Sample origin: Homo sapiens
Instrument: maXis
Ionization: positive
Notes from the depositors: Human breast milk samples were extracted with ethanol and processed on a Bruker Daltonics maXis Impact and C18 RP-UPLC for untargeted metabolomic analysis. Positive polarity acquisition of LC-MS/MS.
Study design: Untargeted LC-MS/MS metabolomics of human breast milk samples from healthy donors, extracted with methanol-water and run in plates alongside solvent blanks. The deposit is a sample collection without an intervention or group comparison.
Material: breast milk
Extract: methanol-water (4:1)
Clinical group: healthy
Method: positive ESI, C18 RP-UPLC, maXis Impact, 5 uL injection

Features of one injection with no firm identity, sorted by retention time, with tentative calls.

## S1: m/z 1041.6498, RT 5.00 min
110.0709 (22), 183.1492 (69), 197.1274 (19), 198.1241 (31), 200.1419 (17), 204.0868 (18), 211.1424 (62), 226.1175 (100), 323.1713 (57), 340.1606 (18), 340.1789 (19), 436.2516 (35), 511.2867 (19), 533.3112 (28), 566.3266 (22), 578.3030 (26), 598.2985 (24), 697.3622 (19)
Low-mass fragments fit 110.0709 C5H8N3+. Commonly read as 110.0709 (histidine immonium), though other structures fit.

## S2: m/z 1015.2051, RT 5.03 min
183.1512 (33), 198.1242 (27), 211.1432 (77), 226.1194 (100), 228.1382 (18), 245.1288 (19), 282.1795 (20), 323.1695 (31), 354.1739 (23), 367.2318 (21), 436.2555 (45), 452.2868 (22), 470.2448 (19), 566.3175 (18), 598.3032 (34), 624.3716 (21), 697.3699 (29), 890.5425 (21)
Unassigned.

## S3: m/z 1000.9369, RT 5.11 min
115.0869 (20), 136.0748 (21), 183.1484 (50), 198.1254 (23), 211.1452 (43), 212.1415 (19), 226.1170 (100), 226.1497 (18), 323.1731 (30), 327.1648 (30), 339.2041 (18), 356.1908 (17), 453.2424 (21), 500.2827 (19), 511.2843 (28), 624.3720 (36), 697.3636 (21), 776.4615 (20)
Low-mass fragments fit 115.0869 C5H11N2O+.

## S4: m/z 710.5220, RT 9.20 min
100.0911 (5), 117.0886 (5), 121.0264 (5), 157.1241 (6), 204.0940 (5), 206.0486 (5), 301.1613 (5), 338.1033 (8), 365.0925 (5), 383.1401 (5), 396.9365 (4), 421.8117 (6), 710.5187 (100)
Ion formula probably C38H73NNaO9+. This ion alone may not settle the call.

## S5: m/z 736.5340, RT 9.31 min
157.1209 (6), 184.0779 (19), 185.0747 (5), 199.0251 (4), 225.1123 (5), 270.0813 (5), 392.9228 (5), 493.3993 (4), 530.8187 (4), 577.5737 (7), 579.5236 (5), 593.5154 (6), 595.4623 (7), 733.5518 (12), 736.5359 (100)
Composition C40H75NNaO9+; not identified further. This ion alone may not settle the call.
